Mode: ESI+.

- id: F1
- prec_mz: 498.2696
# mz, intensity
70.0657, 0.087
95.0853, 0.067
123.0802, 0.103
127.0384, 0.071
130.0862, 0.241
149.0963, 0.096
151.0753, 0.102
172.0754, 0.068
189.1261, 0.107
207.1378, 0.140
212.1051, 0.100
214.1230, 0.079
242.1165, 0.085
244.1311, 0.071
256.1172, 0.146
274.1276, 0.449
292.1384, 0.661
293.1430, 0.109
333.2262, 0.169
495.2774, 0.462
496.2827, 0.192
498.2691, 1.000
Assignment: Small ions: 149.0963 C10H13O+, 130.0862 C6H12NO2+, 123.0802 C8H11O+, 95.0853 C7H11+, 70.0657 C4H8N+. RT 3.4 min.

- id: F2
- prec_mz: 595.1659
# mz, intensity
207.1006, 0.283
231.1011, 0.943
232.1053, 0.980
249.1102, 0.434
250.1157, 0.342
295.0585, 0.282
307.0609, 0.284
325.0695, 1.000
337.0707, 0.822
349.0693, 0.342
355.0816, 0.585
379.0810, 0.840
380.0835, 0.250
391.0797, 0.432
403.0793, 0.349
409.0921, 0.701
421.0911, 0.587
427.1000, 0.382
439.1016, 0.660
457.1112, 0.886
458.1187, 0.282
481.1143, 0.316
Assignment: The ion is C27H31O15+. RT 3.4 min.

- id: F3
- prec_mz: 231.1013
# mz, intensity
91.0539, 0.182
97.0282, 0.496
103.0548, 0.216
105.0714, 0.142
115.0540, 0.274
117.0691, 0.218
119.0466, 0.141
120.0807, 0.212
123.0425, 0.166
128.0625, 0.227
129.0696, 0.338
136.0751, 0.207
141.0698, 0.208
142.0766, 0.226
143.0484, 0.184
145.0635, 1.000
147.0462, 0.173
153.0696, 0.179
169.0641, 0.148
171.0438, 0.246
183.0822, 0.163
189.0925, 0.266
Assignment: Small ions: 141.0698 C11H9+, 129.0696 C10H9+, 120.0807 C8H10N+, 117.0691 C9H9+, 115.0540 C9H7+, 97.0282 C5H5O2+, 91.0539 C7H7+. Often a marker: 120.0807 (phenylalanine immonium), 91.0539 (benzyl or tropylium); isomers are possible. RT 3.4 min.

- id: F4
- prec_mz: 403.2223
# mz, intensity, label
117.0329, 0.020, 
138.0909, 0.020, 
145.0279, 0.183, C9H5O2+
156.1022, 0.058, C8H14NO2+
177.0543, 1.000, C10H9O3+
178.0579, 0.131, 
248.1279, 0.447, C14H18NO3+
249.1311, 0.077, 
403.2221, 0.431, C22H31N2O5+ precursor
Assignment: Tentative composition C22H31N2O5+. Estimated probability 0.51. RT 3.5 min.

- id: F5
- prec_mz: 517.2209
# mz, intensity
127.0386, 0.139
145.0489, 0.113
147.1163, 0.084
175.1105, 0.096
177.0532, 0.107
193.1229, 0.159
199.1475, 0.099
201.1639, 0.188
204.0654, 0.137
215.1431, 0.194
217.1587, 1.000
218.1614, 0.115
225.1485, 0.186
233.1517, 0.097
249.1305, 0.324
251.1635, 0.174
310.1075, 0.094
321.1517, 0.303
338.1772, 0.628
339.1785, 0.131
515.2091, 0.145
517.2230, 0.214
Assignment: Small ions: 147.1163 C11H15+, 127.0386 C6H7O3+. RT 3.5 min.

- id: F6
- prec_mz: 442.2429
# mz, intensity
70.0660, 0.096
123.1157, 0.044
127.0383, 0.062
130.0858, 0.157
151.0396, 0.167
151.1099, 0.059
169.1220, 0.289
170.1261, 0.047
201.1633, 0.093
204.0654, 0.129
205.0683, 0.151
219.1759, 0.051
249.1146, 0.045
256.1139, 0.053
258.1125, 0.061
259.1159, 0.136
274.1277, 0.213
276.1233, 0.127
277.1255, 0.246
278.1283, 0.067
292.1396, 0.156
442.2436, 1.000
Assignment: Small ions: 169.1220 C10H17O2+, 130.0858 C6H12NO2+. RT 3.5 min.

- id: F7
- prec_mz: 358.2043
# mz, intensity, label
93.0703, 0.131, C7H9+
105.0694, 0.134, C8H9+
107.0857, 0.207, C8H11+
119.0854, 0.308, C9H11+
121.1014, 0.363, C9H13+
131.0855, 0.190, C10H11+
133.1010, 0.195, C10H13+
143.0847, 0.100, C11H11+
145.1005, 0.455, C11H13+
147.1176, 0.106, C11H15+
157.1001, 0.189, C12H13+
159.1166, 0.571, C12H15+
161.1315, 0.161, C12H17+
173.1325, 0.215, C13H17+
175.1473, 0.119, C13H19+
177.1274, 0.131, C12H17O+
199.1474, 0.208, C15H19+
201.1640, 1.000, C15H21+
202.1662, 0.126, 
217.1591, 0.274, C15H21O+
219.1740, 0.151, C15H23O+
233.1351, 0.208, C15H21S+
Assignment: Tentative composition C18H32NO4S+. Estimated probability 0.78. RT 3.6 min.

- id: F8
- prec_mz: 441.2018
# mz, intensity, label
110.0237, 0.604, C5H4NO2+
127.0400, 0.048, 
130.0861, 0.053, C6H12NO2+
134.0592, 0.078, C8H8NO+
152.0707, 0.588, C8H10NO2+
153.0745, 0.062, 
169.0969, 0.390, C8H13N2O2+
175.0744, 0.040, 
177.0537, 0.058, C10H9O3+
204.0650, 0.665, C11H10NO3+
205.0683, 0.126, 
226.0880, 0.045, 
247.0942, 0.037, 
258.1126, 0.549, C15H16NO3+
259.1149, 0.133, 
274.1275, 0.071, C12H20NO6+
276.1227, 1.000, C15H18NO4+
277.1264, 0.289, 
292.1383, 0.115, 
438.1782, 0.040, 
439.2278, 0.077, 
441.2023, 0.052, C24H29N2O6+ precursor
Assignment: Tentative composition C24H29N2O6+. Estimated probability 0.53. RT 3.6 min.

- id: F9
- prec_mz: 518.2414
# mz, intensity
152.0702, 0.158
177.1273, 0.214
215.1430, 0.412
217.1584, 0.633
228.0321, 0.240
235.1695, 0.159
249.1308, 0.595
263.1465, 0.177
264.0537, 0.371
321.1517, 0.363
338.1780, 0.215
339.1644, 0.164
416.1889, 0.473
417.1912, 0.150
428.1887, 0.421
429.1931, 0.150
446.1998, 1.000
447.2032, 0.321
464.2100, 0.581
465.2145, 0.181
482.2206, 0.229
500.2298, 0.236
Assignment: Losses from the precursor: H2O to 500.2298, 2 H2O to 482.2206, 3 H2O to 464.2100, C6H12O6 to 338.1780. Formula candidates: C24H40NO9S+, score 0.58. Assuming C24H40NO9S+: fragments: 500.2298 C24H38NO8S+, 482.2206 C24H36NO7S+, 464.2100 C24H34NO6S+, 446.1998 C24H32NO5S+, 428.1887 C24H30NO4S+, 416.1889 C23H30NO4S+, 339.1644 C14H27O9+, 338.1780 C18H28NO3S+, 321.1517 C18H25O3S+, 264.0537 C9H14NO6S+, 263.1465 C16H23OS+, 249.1308 C15H21OS+, 235.1695 C15H23O2+, 228.0321 C9H10NO4S+, 217.1584 C15H21O+, 215.1430 C15H19O+, 177.1273 C12H17O+, 152.0702 C8H10NO2+. RT 3.6 min.

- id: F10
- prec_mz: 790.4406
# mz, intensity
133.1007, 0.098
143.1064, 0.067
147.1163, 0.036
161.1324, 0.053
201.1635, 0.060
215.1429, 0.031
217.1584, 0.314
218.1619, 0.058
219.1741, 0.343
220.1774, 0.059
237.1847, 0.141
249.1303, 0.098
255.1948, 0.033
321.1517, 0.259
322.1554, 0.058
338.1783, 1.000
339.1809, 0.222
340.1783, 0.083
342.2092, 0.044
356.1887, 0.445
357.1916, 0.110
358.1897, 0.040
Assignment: Small ions: 161.1324 C12H17+, 143.1064 C8H15O2+, 133.1007 C10H13+. RT 3.6 min.

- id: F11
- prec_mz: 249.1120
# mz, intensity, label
91.0540, 0.081, C7H7+
105.0699, 0.085, C8H9+
107.0488, 0.122, C7H7O+
111.0801, 0.092, C7H11O+
119.0857, 0.127, C9H11+
121.1007, 0.074, C9H13+
129.0689, 0.075, C10H9+
131.0824, 0.074, 
133.1011, 0.093, C10H13+
135.0798, 0.071, C9H11O+
147.0434, 0.583, C9H7O2+
147.0805, 0.240, C10H11O+
147.1170, 0.073, C11H15+
161.0959, 0.174, C11H13O+ (loss of C3H4O3)
165.0905, 0.089, C10H13O2+ (loss of C4H4O2)
174.0665, 0.076, 
177.1282, 0.198, 
189.0525, 0.230, 
189.0911, 1.000, C12H13O2+ (loss of C2H4O2)
189.1275, 0.109, 
190.0943, 0.085, 
235.1676, 0.075, 
Assignment: Likely formula C14H16O4 ([M+H]+, ion C14H17O4+). Estimated probability 0.82. RT 3.6 min.
Structure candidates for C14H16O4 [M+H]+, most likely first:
CC(C)(O)C1Cc2c(ccc3c2OC(=O)CC3)O1: 18%
7-Hydroxy-6-(methoxyacetyl)-2,2-dimethyl-2H-1-benzopyran, COCC(=O)c1cc2c(cc1O)OC(C)(C)C=C2: 11%
CC(=O)OC1C=CC(=O)C2=CC(=O)CC(C)C21C: 4%
other: 67%

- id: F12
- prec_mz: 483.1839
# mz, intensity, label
85.0284, 0.146, C4H5O2+
105.0690, 0.124, C8H9+
107.0855, 0.156, C8H11+
119.0855, 0.106, C9H11+
127.0385, 0.261, C6H7O3+
133.1017, 0.208, C10H13+
135.1169, 0.129, C10H15+
145.0498, 0.150, C6H9O4+
157.1004, 0.193, C12H13+
159.1155, 0.163, 
161.1330, 0.388, C12H17+
162.0538, 0.239, 
196.1102, 0.137, 
199.1496, 0.141, 
201.1625, 0.258, C15H21+
217.1572, 0.142, 
219.1739, 0.444, C15H23O+
226.1217, 0.190, 
319.1139, 0.311, C15H20NaO6+
321.1309, 1.000, C15H22NaO6+
322.1352, 0.299, 
483.1845, 0.558, C21H32NaO11+ precursor
Assignment: Tentative composition C21H32NaO11+. Estimated probability 0.60. RT 3.7 min.

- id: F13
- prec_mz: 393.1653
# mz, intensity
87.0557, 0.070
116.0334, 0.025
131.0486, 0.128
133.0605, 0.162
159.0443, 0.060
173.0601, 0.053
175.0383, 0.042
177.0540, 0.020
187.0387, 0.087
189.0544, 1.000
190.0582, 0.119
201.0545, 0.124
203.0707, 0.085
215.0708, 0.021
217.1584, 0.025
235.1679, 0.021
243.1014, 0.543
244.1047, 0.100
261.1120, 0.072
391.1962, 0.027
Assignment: Formula candidates: C19H25N2O7+, score 0.70. If right, neutral C19H24N2O7, [M+H]+. Assuming C19H25N2O7+: assigned ions: 261.1120 C15H17O4+, 243.1014 C15H15O3+, 203.0707 C12H11O3+, 201.0545 C12H9O3+, 189.0544 C11H9O3+, 187.0387 C11H7O3+, 175.0383 C10H7O3+, 173.0601 C11H9O2+, 159.0443 C10H7O2+, 133.0605 C4H9N2O3+, 131.0486 C9H7O+, 87.0557 C3H7N2O+. RT 3.8 min.

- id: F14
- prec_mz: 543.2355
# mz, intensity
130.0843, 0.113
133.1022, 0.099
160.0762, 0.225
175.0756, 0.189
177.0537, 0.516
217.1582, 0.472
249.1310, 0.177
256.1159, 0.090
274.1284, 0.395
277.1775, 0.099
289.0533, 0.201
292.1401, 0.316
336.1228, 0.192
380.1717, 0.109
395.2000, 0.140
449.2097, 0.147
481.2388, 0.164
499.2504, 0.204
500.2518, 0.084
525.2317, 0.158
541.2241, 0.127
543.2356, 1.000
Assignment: Unassigned. RT 3.8 min.

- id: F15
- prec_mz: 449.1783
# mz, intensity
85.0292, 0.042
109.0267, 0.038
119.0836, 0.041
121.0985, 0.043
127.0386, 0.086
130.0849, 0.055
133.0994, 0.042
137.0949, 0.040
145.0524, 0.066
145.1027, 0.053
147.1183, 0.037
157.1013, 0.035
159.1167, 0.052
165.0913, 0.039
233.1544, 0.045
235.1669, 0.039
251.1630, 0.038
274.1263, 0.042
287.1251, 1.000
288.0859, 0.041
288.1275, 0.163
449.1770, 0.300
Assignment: Losses from the precursor: C6H10O5 to 287.1251. Small ions: 159.1167 C12H15+, 127.0386 C6H7O3+. RT 3.8 min.

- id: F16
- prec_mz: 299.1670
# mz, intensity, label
105.0694, 0.154, C8H9+
107.0854, 0.147, C8H11+
111.0782, 0.184, 
119.0844, 0.309, C9H11+
121.0999, 0.176, 
133.1009, 0.363, C10H13+
135.0802, 0.357, C9H11O+
147.0797, 0.401, C10H11O+
147.1174, 0.267, C11H15+
150.1031, 0.273, C10H14O+•
157.1013, 0.479, C12H13+
159.1177, 0.257, 
161.0943, 0.232, 
171.1166, 0.151, C13H15+
175.1102, 0.155, 
175.1464, 0.294, 
177.1264, 0.733, C12H17O+
178.1306, 0.139, 
189.1653, 0.149, 
199.1485, 0.279, C15H19+
217.1584, 1.000, C15H21O+ (loss of CH6O2S)
222.1266, 0.156, 
Assignment: Likely formula C16H26O3S ([M+H]+, ion C16H27O3S+). Estimated probability 0.73. RT 3.9 min.

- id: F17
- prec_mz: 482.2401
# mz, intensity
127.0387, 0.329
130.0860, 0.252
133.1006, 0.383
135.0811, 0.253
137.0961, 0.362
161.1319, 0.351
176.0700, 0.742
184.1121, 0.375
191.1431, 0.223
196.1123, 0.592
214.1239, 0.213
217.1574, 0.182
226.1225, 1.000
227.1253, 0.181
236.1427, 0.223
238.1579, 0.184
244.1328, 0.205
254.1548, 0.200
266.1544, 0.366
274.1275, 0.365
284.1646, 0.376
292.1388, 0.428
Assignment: Small ions: 161.1319 C12H17+, 137.0961 C9H13O+, 133.1006 C10H13+, 130.0860 C6H12NO2+, 127.0387 C6H7O3+. RT 3.9 min.

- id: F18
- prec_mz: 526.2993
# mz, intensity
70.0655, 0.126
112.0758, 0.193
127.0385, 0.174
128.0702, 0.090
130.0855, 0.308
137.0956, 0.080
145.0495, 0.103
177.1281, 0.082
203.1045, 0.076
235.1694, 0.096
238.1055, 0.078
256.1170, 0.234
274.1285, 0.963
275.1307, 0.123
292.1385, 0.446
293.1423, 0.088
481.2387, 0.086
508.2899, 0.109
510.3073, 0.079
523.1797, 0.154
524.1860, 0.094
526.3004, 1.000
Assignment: Losses from the precursor: H2O to 508.2899. Formula candidates: C27H44NO9+, score 0.71. Assuming C27H44NO9+: fragment formulas: 508.2899 C27H42NO8+, 292.1385 C12H22NO7+, 274.1285 C12H20NO6+, 256.1170 C12H18NO5+, 235.1694 C15H23O2+, 177.1281 C12H17O+, 145.0495 C6H9O4+, 137.0956 C9H13O+, 130.0855 C6H12NO2+, 128.0702 C6H10NO2+, 127.0385 C6H7O3+, 112.0758 C6H10NO+, 70.0655 C4H8N+. RT 3.9 min.

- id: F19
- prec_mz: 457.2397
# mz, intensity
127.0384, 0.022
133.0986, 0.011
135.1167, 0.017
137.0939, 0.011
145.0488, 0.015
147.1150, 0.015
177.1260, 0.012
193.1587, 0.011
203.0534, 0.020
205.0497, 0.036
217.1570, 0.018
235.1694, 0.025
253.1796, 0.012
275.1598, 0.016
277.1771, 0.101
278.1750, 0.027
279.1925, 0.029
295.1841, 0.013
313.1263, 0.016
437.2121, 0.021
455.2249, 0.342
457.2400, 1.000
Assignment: Losses from the precursor: C6H12O6 to 277.1771. RT 3.9 min.

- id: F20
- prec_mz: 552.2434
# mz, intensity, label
70.0653, 0.072, C4H8N+
127.0382, 0.047, C6H7O3+
128.0698, 0.051, C6H10NO2+
130.0858, 0.258, C6H12NO2+
172.0969, 0.031, 
187.0603, 0.046, C8H11O5+
189.0545, 1.000, C11H9O3+
190.0576, 0.116, 
232.1175, 0.053, C10H18NO5+
238.1072, 0.053, C12H16NO4+
243.1013, 0.323, C15H15O3+
244.1038, 0.054, 
256.1176, 0.172, C12H18NO5+
261.1116, 0.562, C15H17O4+
262.1154, 0.098, 
274.1279, 0.778, C12H20NO6+
275.1314, 0.118, 
279.1215, 0.029, 
292.1384, 0.858, C12H22NO7+
293.1411, 0.110, 
391.1031, 0.030, 
552.2436, 0.792, C27H38NO11+ precursor
Assignment: Tentative composition C27H38NO11+. Estimated probability 0.69. RT 4.0 min.

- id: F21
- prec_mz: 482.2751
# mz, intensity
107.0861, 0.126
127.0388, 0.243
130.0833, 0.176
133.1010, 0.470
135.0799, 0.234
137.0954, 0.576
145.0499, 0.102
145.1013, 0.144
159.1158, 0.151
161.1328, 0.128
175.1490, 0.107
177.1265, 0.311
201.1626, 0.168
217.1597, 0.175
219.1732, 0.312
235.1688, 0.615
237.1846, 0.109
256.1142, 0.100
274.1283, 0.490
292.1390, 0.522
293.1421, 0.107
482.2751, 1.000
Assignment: Small ions: 161.1328 C12H17+, 145.1013 C11H13+, 133.1010 C10H13+, 127.0388 C6H7O3+, 107.0861 C8H11+. RT 4.0 min.

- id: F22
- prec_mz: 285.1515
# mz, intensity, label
89.0058, 0.157, C3H5OS+
95.0850, 0.070, C7H11+
105.0703, 0.255, C8H9+
107.0161, 0.102, C3H7O2S+
107.0867, 0.075, 
119.0844, 0.189, C9H11+
133.0998, 0.139, 
143.0845, 0.099, C11H11+
145.1034, 0.111, C8H17S+
157.1005, 0.110, C12H13+
159.1165, 0.139, C12H15+
161.1326, 1.000, C12H17+
162.1362, 0.099, 
185.1322, 0.145, C14H17+
199.1460, 0.178, 
200.1529, 0.176, 
201.1607, 0.101, 
210.0894, 0.147, 
211.0978, 0.121, 
249.1316, 0.164, 
267.1423, 0.068, 
268.1901, 0.103, 
Assignment: Tentative composition C15H25O3S+. Estimated probability 0.80. RT 4.0 min.
Structure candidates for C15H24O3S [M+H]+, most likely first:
2,4,6-tri(propan-2-yl)benzenesulfonic acid, CC(C)c1cc(C(C)C)c(S(=O)(=O)O)c(C(C)C)c1: 37%
other: 63%

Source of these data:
Source given for the study: food metagenome
Instrument: maXis
Extract: ethanol-water
Method: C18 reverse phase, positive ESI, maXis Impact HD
Material: food
Project: GFOP - Food - Plate1-26;28
Keywords: Food, Global FoodOmics, GFOP, Beverage
Repository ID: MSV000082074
